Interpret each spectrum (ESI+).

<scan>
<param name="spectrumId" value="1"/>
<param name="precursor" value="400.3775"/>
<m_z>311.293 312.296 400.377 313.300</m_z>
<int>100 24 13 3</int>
<ion>"C20H39O2+ loss of C4H11NO" "" "C24H50NO3+ (precursor)" ""</ion>
</scan>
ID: [M]+ of C24H50NO3; a weak lead is 2-hydroxyethyl-dimethyl-(2-octadecanoyloxyethyl)azanium, CCCCCCCCCCCCCCCCCC(=O)OCC[N+](C)(C)CCO or something close to it. RT = 545 s.
Chance of each structure for C24H50NO3 [M]+: 2-hydroxyethyl-dimethyl-(2-octadecanoyloxyethyl)azanium, CCCCCCCCCCCCCCCCCC(=O)OCC[N+](C)(C)CCO (0.59); not listed (0.41)

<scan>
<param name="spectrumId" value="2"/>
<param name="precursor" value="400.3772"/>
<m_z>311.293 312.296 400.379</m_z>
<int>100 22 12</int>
<ion>"C20H39O2+ loss of C4H11NO" "" "C24H50NO3+ (precursor)"</ion>
</scan>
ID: Best ion formula, uncertain: C24H50NO3+. RT = 548 s.
Chance of each structure for C24H50NO3 [M]+: 2-hydroxyethyl-dimethyl-(2-octadecanoyloxyethyl)azanium, CCCCCCCCCCCCCCCCCC(=O)OCC[N+](C)(C)CCO (0.10); not listed (0.90)

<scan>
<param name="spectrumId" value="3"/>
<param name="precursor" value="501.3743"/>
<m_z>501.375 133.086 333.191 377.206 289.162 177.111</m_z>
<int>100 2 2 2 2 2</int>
<ion>"C26H54NaO7+ (precursor)" "" "C14H30NaO7+" "" "C12H26NaO6+" ""</ion>
</scan>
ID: [M+Na]+ of C26H54O7; a weak lead is 3,6,9,12,15,18-Hexaoxadotriacontan-1-ol, CCCCCCCCCCCCCCOCCOCCOCCOCCOCCOCCO or something close to it. RT = 553 s.
Chance of each structure for C26H54O7 [M+Na]+: 3,6,9,12,15,18-Hexaoxadotriacontan-1-ol, CCCCCCCCCCCCCCOCCOCCOCCOCCOCCOCCO (0.66); not listed (0.34)

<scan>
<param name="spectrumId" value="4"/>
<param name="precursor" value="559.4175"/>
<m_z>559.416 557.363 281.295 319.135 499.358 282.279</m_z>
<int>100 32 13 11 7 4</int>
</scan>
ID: Best ion formula, uncertain: C29H60NaO8+. This scan alone may not settle the call. RT = 597 s

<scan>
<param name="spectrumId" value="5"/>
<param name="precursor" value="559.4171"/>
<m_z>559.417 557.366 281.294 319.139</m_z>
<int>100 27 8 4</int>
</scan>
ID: Best ion formula, uncertain: C29H60NaO8+. This scan alone may not settle the call. RT = 599 s

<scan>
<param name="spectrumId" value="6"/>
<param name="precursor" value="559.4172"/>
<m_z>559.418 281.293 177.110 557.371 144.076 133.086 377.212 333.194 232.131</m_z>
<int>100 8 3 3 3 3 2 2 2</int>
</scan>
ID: Best ion formula, uncertain: C29H60NaO8+. This scan alone may not settle the call. RT = 600 s

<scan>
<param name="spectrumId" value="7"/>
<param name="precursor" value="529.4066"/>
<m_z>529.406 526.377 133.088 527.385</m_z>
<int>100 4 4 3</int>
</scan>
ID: Best ion formula, uncertain: C28H58NaO7+. Another ion of the same compound would help confirm this. RT = 612 s

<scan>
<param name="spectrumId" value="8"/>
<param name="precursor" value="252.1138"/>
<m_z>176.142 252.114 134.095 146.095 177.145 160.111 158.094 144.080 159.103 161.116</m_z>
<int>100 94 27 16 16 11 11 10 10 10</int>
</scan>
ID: Tentative formulas, best first: C14H19ClNO+ (score 0.22, explains 73%). RT = 852 s

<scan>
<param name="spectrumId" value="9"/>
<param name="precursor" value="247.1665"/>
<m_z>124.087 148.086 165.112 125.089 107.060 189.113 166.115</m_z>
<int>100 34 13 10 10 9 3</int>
<ion>"C6H10N3+" "C8H10N3+ loss of C4H9N3" "C8H13N4+ loss of C4H6N2" "" "C6H7N2+" "C10H13N4+ loss of C2H6N2" ""</ion>
</scan>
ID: Best ion formula, uncertain: C12H19N6+. RT = 854 s

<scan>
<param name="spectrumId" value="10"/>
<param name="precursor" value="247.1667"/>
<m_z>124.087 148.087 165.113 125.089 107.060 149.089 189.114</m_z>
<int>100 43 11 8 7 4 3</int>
<ion>"C6H10N3+" "C8H10N3+ loss of C4H9N3" "C8H13N4+ loss of C4H6N2" "" "C6H7N2+" "" ""</ion>
</scan>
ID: Best ion formula, uncertain: C12H19N6+. RT = 856 s

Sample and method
Organism listed for the study: Homo sapiens
Acquired on: maXis
Preparation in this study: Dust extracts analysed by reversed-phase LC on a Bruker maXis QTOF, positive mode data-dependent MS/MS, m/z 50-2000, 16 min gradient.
Health: no asthma
Material: child mattress dust
Dataset: Mattress Dust
MassIVE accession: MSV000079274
